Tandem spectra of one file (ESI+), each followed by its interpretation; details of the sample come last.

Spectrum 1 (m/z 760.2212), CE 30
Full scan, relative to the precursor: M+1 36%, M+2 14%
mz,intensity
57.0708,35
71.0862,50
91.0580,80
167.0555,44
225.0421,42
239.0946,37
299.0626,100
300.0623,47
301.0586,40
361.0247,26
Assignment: Likely siloxane background ion. Estimated probability 0.95. Elutes at 38.9 min.

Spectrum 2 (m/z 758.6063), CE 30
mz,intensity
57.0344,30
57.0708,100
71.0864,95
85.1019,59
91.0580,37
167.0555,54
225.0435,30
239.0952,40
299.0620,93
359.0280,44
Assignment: No confident formula. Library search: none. The spectrum may be mixed. Elutes at 39.0 min.

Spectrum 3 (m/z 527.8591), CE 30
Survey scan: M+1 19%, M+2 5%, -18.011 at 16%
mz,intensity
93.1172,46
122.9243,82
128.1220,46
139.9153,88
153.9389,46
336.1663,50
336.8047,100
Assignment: Likely inorganic or metal-containing ion. Estimated probability 0.65. Elutes at 39.0 min.

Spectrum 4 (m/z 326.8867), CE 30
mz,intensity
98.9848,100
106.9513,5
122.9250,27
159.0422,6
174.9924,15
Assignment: Likely inorganic or metal-containing ion. Estimated probability 0.80. The spectrum may be mixed. Elutes at 39.0 min.

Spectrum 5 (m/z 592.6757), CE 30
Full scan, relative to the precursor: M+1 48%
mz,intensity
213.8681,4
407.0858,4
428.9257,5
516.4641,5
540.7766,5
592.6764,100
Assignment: Likely inorganic or metal-containing ion. Estimated probability 0.65. Elutes at 39.1 min.

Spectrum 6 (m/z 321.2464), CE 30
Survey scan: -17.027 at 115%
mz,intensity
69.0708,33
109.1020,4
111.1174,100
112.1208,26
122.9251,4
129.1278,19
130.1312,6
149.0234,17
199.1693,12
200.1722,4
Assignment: Ion C16H34NO5+, likely [M+NH4]+ of C16H30O5; structure open. The selected precursor is its M+1 isotope peak. Estimated probability 0.81. Elutes at 39.1 min.

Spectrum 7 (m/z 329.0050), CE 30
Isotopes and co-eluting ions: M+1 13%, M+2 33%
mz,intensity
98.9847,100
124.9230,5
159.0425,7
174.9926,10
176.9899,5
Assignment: Ranked ion formulas (unconfirmed): C6H11N4O8P2+ (50% of fragment height). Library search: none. Elutes at 39.2 min.

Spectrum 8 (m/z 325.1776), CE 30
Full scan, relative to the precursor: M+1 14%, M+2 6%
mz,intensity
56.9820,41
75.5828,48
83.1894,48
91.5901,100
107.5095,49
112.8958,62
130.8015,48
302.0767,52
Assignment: Ion formula C16H30KO4+; adduct and structure open. Another ion of the same compound would help confirm this. Much of the strong signal is not assigned to this ion. Elutes at 39.3 min.

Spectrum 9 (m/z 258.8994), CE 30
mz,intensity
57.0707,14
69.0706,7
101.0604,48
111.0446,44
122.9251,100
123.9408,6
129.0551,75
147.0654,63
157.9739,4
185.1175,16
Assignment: No confident formula. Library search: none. The spectrum may be mixed. Elutes at 39.3 min.

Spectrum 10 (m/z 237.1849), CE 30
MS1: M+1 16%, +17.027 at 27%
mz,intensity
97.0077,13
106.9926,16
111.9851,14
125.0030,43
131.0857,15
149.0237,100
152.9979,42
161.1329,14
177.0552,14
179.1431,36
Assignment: Ion C15H25O2+, likely [M+H]+ of C15H24O2; structure open. Much of the strong signal is not assigned to this ion. Elutes at 39.3 min.

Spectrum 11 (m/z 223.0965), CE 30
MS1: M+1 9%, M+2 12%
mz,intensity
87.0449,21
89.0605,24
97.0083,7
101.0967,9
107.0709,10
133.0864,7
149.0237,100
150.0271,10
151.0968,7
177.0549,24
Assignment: Likely Diethyl phthalate, CCOC(=O)c1ccccc1C(=O)OCC (C12H14O4, [M+H]+). Likely class: Benzene and substituted derivatives. Estimated probability 0.85. Elutes at 39.4 min.
Peak assignments: 87.0449 = C4H7O2+ (loss of C8H8O2) | 89.0605 = C4H9O2+ (loss of C8H6O2) | 107.0709 = C4H11O3+ (loss of C8H4O) | 149.0237 = C8H5O3+ (loss of C4H10O) | 177.0549 = C10H9O3+ (loss of C2H6O)
Ranked candidates for C12H14O4 [M+H]+: Diethyl phthalate, CCOC(=O)c1ccccc1C(=O)OCC, p=0.85 | not listed, p=0.15

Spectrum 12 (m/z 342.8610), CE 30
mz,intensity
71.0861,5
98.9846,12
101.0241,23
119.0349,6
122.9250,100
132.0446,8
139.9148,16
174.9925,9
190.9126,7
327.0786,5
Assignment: No confident formula. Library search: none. Elutes at 39.4 min.

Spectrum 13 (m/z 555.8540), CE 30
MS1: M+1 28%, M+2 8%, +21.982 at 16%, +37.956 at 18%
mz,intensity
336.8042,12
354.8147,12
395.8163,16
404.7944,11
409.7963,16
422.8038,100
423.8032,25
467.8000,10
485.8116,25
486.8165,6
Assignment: Likely inorganic or metal-containing ion. Estimated probability 0.80. Elutes at 39.5 min.

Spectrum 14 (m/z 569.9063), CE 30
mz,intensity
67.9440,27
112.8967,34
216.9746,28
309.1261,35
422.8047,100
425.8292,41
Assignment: Likely inorganic or metal-containing ion. Estimated probability 0.65. The spectrum may be mixed. Elutes at 39.6 min.

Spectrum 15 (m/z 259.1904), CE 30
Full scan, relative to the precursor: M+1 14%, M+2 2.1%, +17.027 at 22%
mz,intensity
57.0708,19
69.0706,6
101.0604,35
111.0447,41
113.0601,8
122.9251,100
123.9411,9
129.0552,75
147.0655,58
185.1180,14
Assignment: Ion formula C14H27O4+; adduct and structure open. Likely class: Fatty Acyls. Estimated probability 1.00. Elutes at 39.6 min.
Peak assignments: 57.0708 = C4H9+ | 69.0706 = C5H9+ (loss of C9H18O4) | 101.0604 = C5H9O2+ (loss of C9H18O2) | 111.0447 = C6H7O2+ (loss of C8H20O2) | 113.0601 = C6H9O2+ (loss of C8H18O2) | 129.0552 = C6H9O3+ (loss of C8H18O) | 147.0655 = C6H11O4+ (loss of C8H16) | 185.1180 = C10H17O3+ (loss of C4H10O)

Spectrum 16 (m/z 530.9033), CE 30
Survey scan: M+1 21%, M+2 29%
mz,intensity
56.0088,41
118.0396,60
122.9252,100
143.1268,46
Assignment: Likely inorganic or metal-containing ion. A better scan would help confirm this. Estimated probability 0.78. Elutes at 39.6 min.

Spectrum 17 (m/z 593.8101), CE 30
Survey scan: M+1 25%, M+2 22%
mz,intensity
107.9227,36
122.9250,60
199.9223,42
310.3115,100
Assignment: Likely inorganic or metal-containing ion. Estimated probability 0.65. Elutes at 39.7 min.

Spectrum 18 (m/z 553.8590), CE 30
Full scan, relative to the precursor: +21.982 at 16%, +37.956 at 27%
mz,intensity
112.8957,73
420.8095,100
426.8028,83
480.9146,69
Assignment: Likely inorganic or metal-containing ion. Estimated probability 0.65. Elutes at 39.7 min.

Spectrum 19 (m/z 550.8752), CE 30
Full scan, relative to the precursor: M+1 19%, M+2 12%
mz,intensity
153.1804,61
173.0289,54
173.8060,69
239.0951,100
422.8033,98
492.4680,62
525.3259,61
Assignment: Likely inorganic or metal-containing ion. A better scan would help confirm this. Estimated probability 0.78. Elutes at 39.7 min.

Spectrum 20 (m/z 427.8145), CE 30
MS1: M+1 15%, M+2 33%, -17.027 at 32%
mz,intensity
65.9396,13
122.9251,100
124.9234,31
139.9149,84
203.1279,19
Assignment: Likely inorganic or metal-containing ion. Estimated probability 0.65. Elutes at 39.7 min.

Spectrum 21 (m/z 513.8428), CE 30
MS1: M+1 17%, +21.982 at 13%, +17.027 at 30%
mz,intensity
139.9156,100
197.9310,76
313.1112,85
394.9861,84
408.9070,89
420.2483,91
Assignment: Likely inorganic or metal-containing ion. Estimated probability 0.65. Elutes at 39.7 min.

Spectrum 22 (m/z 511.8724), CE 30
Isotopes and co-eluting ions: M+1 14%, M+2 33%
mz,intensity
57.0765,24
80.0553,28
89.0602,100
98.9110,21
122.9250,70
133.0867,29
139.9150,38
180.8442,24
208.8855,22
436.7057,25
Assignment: Likely inorganic or metal-containing ion. A better scan would help confirm this. Estimated probability 0.78. Elutes at 39.7 min.

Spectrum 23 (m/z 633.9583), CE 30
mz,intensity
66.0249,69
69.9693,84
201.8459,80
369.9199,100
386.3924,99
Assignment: Likely inorganic or metal-containing ion. Estimated probability 0.65. Elutes at 39.8 min.

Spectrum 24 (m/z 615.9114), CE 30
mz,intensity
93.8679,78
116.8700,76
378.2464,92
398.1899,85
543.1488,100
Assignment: Likely inorganic or metal-containing ion. A better scan would help confirm this. Estimated probability 0.78. Elutes at 39.8 min.

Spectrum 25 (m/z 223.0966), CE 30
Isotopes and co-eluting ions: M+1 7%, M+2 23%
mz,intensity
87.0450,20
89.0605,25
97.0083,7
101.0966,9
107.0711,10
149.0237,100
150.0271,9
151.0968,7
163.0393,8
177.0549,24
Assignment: Likely Diethyl phthalate, CCOC(=O)c1ccccc1C(=O)OCC (C12H14O4, [M+H]+). Likely class: Benzene and substituted derivatives. Estimated probability 0.85. Elutes at 39.8 min.
Peak assignments: 87.0450 = C4H7O2+ (loss of C8H8O2) | 89.0605 = C4H9O2+ (loss of C8H6O2) | 107.0711 = C4H11O3+ (loss of C8H4O) | 149.0237 = C8H5O3+ (loss of C4H10O) | 163.0393 = C9H7O3+ (loss of C3H8O) | 177.0549 = C10H9O3+ (loss of C2H6O)
Ranked candidates for C12H14O4 [M+H]+: Diethyl phthalate, CCOC(=O)c1ccccc1C(=O)OCC, p=0.85 | not listed, p=0.15

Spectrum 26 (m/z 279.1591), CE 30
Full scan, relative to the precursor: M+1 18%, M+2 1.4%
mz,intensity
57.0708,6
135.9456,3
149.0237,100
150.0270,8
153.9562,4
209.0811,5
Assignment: Tentatively Dibutyl phthalate, CCCCOC(=O)c1ccccc1C(=O)OCCCC or a related isomer (C16H22O4, [M+H]+). Likely class: Benzene and substituted derivatives. Estimated probability 0.55. Elutes at 39.8 min.
Peak assignments: 57.0708 = C4H9+ | 149.0237 = C8H5O3+ (loss of C8H18O) | 209.0811 = C11H13O4+ (loss of C5H10)
Ranked candidates for C16H22O4 [M+H]+: Dibutyl phthalate, CCCCOC(=O)c1ccccc1C(=O)OCCCC, p=0.55 | Diisobutyl phthalate, CC(C)COC(=O)c1ccccc1C(=O)OCC(C)C, p=0.11 | not listed, p=0.34

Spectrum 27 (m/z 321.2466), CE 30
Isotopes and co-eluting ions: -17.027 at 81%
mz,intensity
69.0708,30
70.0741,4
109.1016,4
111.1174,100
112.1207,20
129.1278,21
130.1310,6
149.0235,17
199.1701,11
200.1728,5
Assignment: Ion C16H34NO5+, likely [M+NH4]+ of C16H30O5; structure open. The selected precursor is its M+1 isotope peak. Estimated probability 0.89. Elutes at 39.8 min.

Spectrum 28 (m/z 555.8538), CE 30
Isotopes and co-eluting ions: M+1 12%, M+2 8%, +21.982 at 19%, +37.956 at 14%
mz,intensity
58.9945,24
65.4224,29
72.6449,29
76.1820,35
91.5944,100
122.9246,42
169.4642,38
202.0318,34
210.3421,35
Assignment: Likely inorganic or metal-containing ion. A better scan would help confirm this. Estimated probability 0.78. Elutes at 39.9 min.

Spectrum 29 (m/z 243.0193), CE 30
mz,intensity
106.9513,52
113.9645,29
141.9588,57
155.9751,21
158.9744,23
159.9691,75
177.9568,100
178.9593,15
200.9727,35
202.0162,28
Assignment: Likely inorganic or metal-containing ion. Estimated probability 0.80. The spectrum may be mixed. Elutes at 39.9 min.

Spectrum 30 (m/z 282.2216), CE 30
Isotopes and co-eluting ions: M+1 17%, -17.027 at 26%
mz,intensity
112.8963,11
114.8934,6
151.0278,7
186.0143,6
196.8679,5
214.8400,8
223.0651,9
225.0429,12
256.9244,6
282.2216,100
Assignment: Likely siloxane background ion. Estimated probability 0.95. Elutes at 39.9 min.

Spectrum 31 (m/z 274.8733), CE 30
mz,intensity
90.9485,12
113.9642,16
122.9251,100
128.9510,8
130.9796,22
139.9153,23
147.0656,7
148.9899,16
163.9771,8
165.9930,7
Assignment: Likely inorganic or metal-containing ion. Estimated probability 0.80. Elutes at 39.9 min.

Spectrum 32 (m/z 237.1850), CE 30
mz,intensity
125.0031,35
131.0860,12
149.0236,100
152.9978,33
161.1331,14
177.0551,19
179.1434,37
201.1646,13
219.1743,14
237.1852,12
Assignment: Ion C15H25O2+, likely [M+H]+ of C15H24O2; structure open. Much of the strong signal is not assigned to this ion. The spectrum may be mixed. Elutes at 40.0 min.

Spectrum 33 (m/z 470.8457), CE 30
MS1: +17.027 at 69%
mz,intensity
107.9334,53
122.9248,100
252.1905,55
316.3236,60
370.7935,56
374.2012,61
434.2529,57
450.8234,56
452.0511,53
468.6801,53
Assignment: Likely inorganic or metal-containing ion. A better scan would help confirm this. Estimated probability 0.78. Elutes at 40.0 min.

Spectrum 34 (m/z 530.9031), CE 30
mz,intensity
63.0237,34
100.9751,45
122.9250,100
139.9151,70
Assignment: Likely inorganic or metal-containing ion. Estimated probability 0.65. Elutes at 40.0 min.

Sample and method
Organism listed for the study: Reticulitermes speratus
Instrument: Q Exactive
Sample metadata: organism: Reticulitermes speratus; isolate: KF_MT548; tissue: King food
Accession: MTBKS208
